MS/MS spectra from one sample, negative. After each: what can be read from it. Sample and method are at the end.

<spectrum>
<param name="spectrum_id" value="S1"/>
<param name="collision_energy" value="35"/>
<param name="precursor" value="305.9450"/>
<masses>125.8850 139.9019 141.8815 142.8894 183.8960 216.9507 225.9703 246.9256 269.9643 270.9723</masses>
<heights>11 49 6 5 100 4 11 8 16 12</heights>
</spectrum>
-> Reads as inorganic or metal-containing ion. Confidence 0.65.

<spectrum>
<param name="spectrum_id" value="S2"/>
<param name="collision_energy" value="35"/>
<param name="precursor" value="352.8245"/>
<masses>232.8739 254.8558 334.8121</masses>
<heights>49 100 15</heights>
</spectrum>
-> Reads as inorganic or metal-containing ion. Confidence 0.80.

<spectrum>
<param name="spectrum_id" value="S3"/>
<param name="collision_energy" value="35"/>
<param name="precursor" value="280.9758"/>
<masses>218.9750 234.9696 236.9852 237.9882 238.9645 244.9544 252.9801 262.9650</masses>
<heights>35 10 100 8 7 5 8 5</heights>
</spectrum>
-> Reads as inorganic or metal-containing ion. Confidence 0.80.

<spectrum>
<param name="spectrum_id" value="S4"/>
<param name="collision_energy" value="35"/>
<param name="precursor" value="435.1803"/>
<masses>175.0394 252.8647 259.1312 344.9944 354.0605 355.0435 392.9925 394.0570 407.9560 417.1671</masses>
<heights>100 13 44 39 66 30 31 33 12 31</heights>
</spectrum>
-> Tentative composition C26H27O6-. Some main peaks are unassigned, so the spectrum may be mixed.

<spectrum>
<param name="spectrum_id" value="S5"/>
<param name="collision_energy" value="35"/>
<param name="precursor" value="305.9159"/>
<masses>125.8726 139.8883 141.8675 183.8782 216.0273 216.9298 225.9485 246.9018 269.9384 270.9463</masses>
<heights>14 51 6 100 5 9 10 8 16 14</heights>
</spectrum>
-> Reads as inorganic or metal-containing ion. Confidence 0.80.

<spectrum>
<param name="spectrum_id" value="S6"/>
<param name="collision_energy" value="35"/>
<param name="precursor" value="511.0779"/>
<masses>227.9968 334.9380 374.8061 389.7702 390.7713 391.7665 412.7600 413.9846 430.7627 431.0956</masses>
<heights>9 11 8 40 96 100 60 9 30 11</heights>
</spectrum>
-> Reads as inorganic or metal-containing ion. Confidence 0.65.

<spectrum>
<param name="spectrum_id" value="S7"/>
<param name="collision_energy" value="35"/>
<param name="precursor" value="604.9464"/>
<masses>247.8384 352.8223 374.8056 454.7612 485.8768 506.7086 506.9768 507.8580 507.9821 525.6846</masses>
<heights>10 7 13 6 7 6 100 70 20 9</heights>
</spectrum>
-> Reads as inorganic or metal-containing ion. Confidence 0.80.

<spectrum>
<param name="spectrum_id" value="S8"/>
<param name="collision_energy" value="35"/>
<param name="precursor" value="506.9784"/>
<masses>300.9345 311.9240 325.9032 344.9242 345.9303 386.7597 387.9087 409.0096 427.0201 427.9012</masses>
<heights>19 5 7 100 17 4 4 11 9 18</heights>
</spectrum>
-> Reads as inorganic or metal-containing ion. Confidence 0.65.
